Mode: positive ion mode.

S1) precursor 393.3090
{"msms": {"393.3082": [1.00, "C21H42N2NaO3+ precursor"],"376.6535": 0.04,"376.2604": 0.05,"335.3026": [0.30, "C19H40N2NaO+"],"290.2449": [0.20, "C17H33NNaO+"],"268.2631": [0.12, "C17H34NO+"],"197.0180": 0.04,"183.2346": 0.05,"126.0522": [0.10, "C4H9NNaO2+"],"63.0729": 0.05}}
Call: [M+Na]+ of C21H42N2O3; probably Myristamidopropyl betaine, CCCCCCCCCCCCCC(=O)NCCC[N+](C)(C)CC(=O)[O-] or a near isomer. Likely class: Carboxylic acids and derivatives. Retention 617 s.
Structure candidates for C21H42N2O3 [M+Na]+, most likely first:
  Myristamidopropyl betaine, CCCCCCCCCCCCCC(=O)NCCC[N+](C)(C)CC(=O)[O-] (0.72)
  not listed (0.28)

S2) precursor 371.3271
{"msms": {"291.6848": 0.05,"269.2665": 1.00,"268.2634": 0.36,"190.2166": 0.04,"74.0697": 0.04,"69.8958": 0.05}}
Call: Tentative composition C21H43N2O3+. Some main peaks are unassigned, so the spectrum may be mixed. Retention 617 s.

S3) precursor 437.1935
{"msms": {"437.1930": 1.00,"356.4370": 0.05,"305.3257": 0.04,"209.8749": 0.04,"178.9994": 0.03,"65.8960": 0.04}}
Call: Ion formula C24H30NaO6+; adduct and structure open. This ion alone may not settle the call. Retention 619 s.

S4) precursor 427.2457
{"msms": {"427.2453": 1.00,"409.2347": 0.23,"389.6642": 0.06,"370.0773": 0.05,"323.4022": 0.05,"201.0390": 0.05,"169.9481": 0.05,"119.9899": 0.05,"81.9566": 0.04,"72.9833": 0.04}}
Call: Ion formula C24H36NaO5+; adduct and structure open. This ion alone may not settle the call. Retention 631 s.

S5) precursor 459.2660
{"msms": {"459.2663": [0.26, "C27H40O4P+ precursor"],"405.2391": 0.02,"403.2039": [1.00, "C23H32O4P+"],"385.9727": 0.02,"347.1410": [0.39, "C19H24O4P+"],"312.0111": 0.02,"291.0782": [0.42, "C15H16O4P+"],"263.0471": [0.05, "C13H12O4P+"],"203.9454": 0.02,"197.0368": 0.03,"175.0149": 0.02,"96.8595": 0.03}}
Call: Tentative composition C27H40O4P+. Retention 638 s.

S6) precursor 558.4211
{"msms": {"558.4211": [0.50, "C27H60NO10+ precursor"],"547.0077": 0.13,"541.3941": [1.00, "C27H57O10+"],"469.8615": 0.14,"415.2563": 0.17,"259.2257": [0.14, "C15H31O3+"],"258.1979": [0.12, "C18H26O+•"],"192.9680": 0.13,"180.1616": 0.14,"177.1119": [0.46, "C8H17O4+"],"133.0858": [0.62, "C6H13O3+"],"129.9482": 0.12,"89.0596": [0.91, "C4H9O2+"]}}
Call: Tentatively CCCCCCCCCOCCOCCOCCOCCOCCOCCOCCOCCOCCO (C27H56O10, [M+NH4]+). Likely class: Organooxygen compounds. Retention 649 s.
Structure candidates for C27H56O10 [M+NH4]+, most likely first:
  CCCCCCCCCOCCOCCOCCOCCOCCOCCOCCOCCOCCO (0.50)
  not listed (0.50)

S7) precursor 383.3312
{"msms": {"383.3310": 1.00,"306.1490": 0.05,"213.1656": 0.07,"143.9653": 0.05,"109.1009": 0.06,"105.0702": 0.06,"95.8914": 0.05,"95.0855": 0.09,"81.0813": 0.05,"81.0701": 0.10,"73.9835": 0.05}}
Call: Tentative composition C27H43O+. Retention 654 s.

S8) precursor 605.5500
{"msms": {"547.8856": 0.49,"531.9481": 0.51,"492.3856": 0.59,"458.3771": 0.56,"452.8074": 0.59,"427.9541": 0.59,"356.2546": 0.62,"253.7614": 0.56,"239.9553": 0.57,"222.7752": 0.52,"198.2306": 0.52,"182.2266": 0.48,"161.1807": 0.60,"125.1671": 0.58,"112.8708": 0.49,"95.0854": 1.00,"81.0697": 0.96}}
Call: Tentative composition C39H73O4+. Retention 658 s.

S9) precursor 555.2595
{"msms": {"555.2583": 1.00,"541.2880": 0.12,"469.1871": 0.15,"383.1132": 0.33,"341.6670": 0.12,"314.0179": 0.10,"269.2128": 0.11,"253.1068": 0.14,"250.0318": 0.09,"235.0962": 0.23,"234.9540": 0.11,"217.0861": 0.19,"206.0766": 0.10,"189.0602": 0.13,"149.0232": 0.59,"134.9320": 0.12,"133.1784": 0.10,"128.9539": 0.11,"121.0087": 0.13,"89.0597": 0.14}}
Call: Tentative composition C31H39O9+. This ion alone may not settle the call. Retention 666 s.

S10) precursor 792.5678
{"msms": {"792.5686": [1.00, "C38H82NO15+ precursor"],"775.5417": [0.39, "C38H79O15+"],"731.5134": [0.02, "C36H75O14+"],"635.3851": [0.15, "C28H59O15+"],"607.5543": 0.02,"441.2691": 0.03,"397.2440": 0.03,"353.2173": [0.04, "C16H33O8+"],"327.2019": [0.04, "C14H31O8+"],"309.1916": 0.04,"283.1753": [0.07, "C12H27O7+"],"273.2422": [0.11, "C16H33O3+"],"267.1808": [0.03, "C12H27O6+"],"265.1646": [0.03, "C12H25O6+"],"239.1487": [0.02, "C10H23O6+"],"229.2166": [0.02, "C14H29O2+"],"221.1383": [0.12, "C10H21O5+"],"219.1224": [0.02, "C10H19O5+"],"177.1121": [0.31, "C8H17O4+"],"175.0964": [0.07, "C8H15O4+"],"161.1173": [0.03, "C8H17O3+"],"141.1636": [0.05, "C10H21+"],"133.0858": [0.53, "C6H13O3+"],"131.0702": [0.03, "C6H11O3+"],"130.0864": 0.02,"117.0908": [0.06, "C6H13O2+"],"89.0595": [0.45, "C4H9O2+"],"87.0439": [0.06, "C4H7O2+"]}}
Call: Ion C38H82NO15+, likely [M+NH4]+ of C38H78O15; structure open. Retention 675 s.
Structure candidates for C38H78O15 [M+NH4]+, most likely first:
  CCCCCCCCCCOCCOCCOCCOCCOCCOCCOCCOCCOCCOCCOCCOCCOCCOCCO (0.32)
  not listed (0.68)

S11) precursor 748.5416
{"msms": {"748.5448": [1.00, "C36H78NO14+ precursor"],"731.5906": 0.02,"731.5178": 0.51,"591.3615": 0.24,"547.3339": 0.04,"441.2728": 0.03,"397.2446": 0.05,"371.2285": 0.03,"353.2186": 0.05,"327.2026": 0.03,"309.1920": 0.04,"283.1766": 0.08,"273.2437": 0.14,"265.1659": 0.06,"239.1498": 0.02,"229.2175": 0.03,"221.1394": 0.14,"219.1228": 0.03,"177.1130": 0.40,"175.0969": [0.04, "C8H15O4+"],"161.1179": 0.03,"141.1646": [0.08, "C10H21+"],"133.0865": [0.86, "C6H13O3+"],"131.0708": [0.06, "C6H11O3+"],"117.0915": [0.08, "C6H13O2+"],"89.0601": [0.96, "C4H9O2+"],"87.0444": [0.16, "C4H7O2+"],"85.1015": [0.19, "C6H13+"]}}
Call: [M+NH4]+ of C36H74O14; a weak lead is CCCCCCCCCCOCCOCCOCCOCCOCCOCCOCCOCCOCCOCCOCCOCCOCCO or something close to it. Likely class: Organooxygen compounds. Retention 676 s.
Structure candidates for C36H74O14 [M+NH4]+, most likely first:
  CCCCCCCCCCOCCOCCOCCOCCOCCOCCOCCOCCOCCOCCOCCOCCOCCO (0.38)
  not listed (0.62)

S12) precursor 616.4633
{"msms": {"616.4633": [0.60, "C30H66NO11+ precursor"],"599.4370": [0.65, "C30H63O11+"],"555.4123": 0.02,"459.2803": [0.45, "C20H43O11+"],"441.2694": 0.03,"415.2541": [0.07, "C18H39O10+"],"371.2281": [0.05, "C16H35O9+"],"353.2178": 0.03,"327.2018": [0.05, "C14H31O8+"],"309.1911": 0.03,"283.1755": [0.07, "C12H27O7+"],"273.2426": [0.11, "C16H33O3+"],"265.1647": 0.03,"239.1488": 0.03,"229.2163": 0.03,"221.1385": [0.14, "C10H21O5+"],"177.1123": [0.38, "C8H17O4+"],"175.0968": 0.03,"161.1175": 0.03,"141.1638": 0.04,"133.0860": [0.89, "C6H13O3+"],"131.0703": 0.04,"130.0862": 0.03,"117.0911": [0.05, "C6H13O2+"],"89.0597": [1.00, "C4H9O2+"],"87.0440": [0.09, "C4H7O2+"],"85.1012": [0.18, "C6H13+"],"83.0854": 0.03}}
Call: [M+NH4]+ of C30H62O11; a weak lead is CCCCCCCCCCOCCOCCOCCOCCOCCOCCOCCOCCOCCOCCO or something close to it. Likely class: Organooxygen compounds. Retention 677 s.
Structure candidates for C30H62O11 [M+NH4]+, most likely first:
  CCCCCCCCCCOCCOCCOCCOCCOCCOCCOCCOCCOCCOCCO (0.55)
  not listed (0.45)

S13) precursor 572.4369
{"msms": {"572.4375": [0.45, "C28H62NO10+ precursor"],"555.4109": [0.66, "C28H59O10+"],"415.2543": [0.60, "C18H39O10+"],"371.2282": 0.08,"353.2174": 0.02,"327.2017": [0.08, "C14H31O8+"],"309.1916": 0.02,"283.1753": [0.08, "C12H27O7+"],"273.2427": [0.11, "C16H33O3+"],"265.1649": 0.03,"239.1493": 0.03,"229.2160": 0.02,"221.1385": [0.13, "C10H21O5+"],"177.1123": [0.40, "C8H17O4+"],"175.0968": 0.02,"141.1638": [0.05, "C10H21+"],"133.0860": [0.91, "C6H13O3+"],"131.0704": 0.04,"130.0863": 0.04,"117.0910": [0.05, "C6H13O2+"],"99.1169": 0.02,"89.0597": [1.00, "C4H9O2+"],"87.0440": [0.07, "C4H7O2+"],"85.1012": [0.20, "C6H13+"],"73.0648": 0.02}}
Call: [M+NH4]+ of C28H58O10; a weak lead is CCCCCCCCCCOCCOCCOCCOCCOCCOCCOCCOCCOCCO or something close to it. Retention 678 s.
Structure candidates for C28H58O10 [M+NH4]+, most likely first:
  CCCCCCCCCCOCCOCCOCCOCCOCCOCCOCCOCCOCCO (0.38)
  not listed (0.62)

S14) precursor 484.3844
{"msms": {"484.3847": [0.14, "C24H54NO8+ precursor"],"467.3584": [0.68, "C24H51O8+"],"327.2017": [1.00, "C14H31O8+"],"283.1754": [0.10, "C12H27O7+"],"273.2426": 0.07,"239.1491": [0.09, "C10H23O6+"],"221.1385": [0.08, "C10H21O5+"],"195.1228": 0.02,"177.1123": [0.36, "C8H17O4+"],"141.1638": [0.04, "C10H21+"],"133.0860": [0.89, "C6H13O3+"],"130.0863": 0.03,"107.0703": 0.03,"99.1169": 0.02,"89.0597": [0.96, "C4H9O2+"],"87.0441": 0.03,"85.1012": [0.15, "C6H13+"],"71.0855": [0.12, "C5H11+"]}}
Call: [M+NH4]+ of C24H50O8; a weak lead is CCCCCCCCCCOCCOCCOCCOCCOCCOCCOCCO or something close to it. Likely class: Organooxygen compounds. Retention 679 s.
Structure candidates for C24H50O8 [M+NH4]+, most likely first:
  CCCCCCCCCCOCCOCCOCCOCCOCCOCCOCCO (0.64)
  not listed (0.36)

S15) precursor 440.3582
{"msms": {"440.3575": [0.03, "C22H50NO7+ precursor"],"423.3321": [0.48, "C22H47O7+"],"283.1754": [1.00, "C12H27O7+"],"273.2425": 0.03,"239.1491": [0.07, "C10H23O6+"],"221.1384": 0.03,"195.1229": [0.06, "C8H19O5+"],"177.1123": [0.27, "C8H17O4+"],"141.1638": 0.03,"133.0860": [0.67, "C6H13O3+"],"89.0597": [0.90, "C4H9O2+"],"85.1012": [0.13, "C6H13+"],"71.0855": [0.12, "C5H11+"]}}
Call: [M+NH4]+ of C22H46O7; a weak lead is CCCCCCCCCCOCCOCCOCCOCCOCCOCCO or something close to it. Likely class: Organooxygen compounds. Retention 679 s.
Structure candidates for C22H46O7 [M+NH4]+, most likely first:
  CCCCCCCCCCOCCOCCOCCOCCOCCOCCO (0.42)
  CCCCCCCCC(C)OCCOCCOCCOCCOCCOCCO (in silico) (0.05)
  CCCCCC(CCC)COCCOCCOCCOCCOCCOCCO (0.05)
  not listed (0.48)

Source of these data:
Mass spectrometer: Orbitrap Fusion Lumos
Study design: Bifidobacterium longum was grown for 8 hours with or without a bile salt hydrolase inhibitor (GR-7) and with cholic acid and deoxycholic acid. The study examines how inhibiting bile salt hydrolase changes the metabolome, with media and blank controls.
Run details: run type: blank; method: C18 reverse phase, positive ESI, Orbitrap Fusion Lumos
Data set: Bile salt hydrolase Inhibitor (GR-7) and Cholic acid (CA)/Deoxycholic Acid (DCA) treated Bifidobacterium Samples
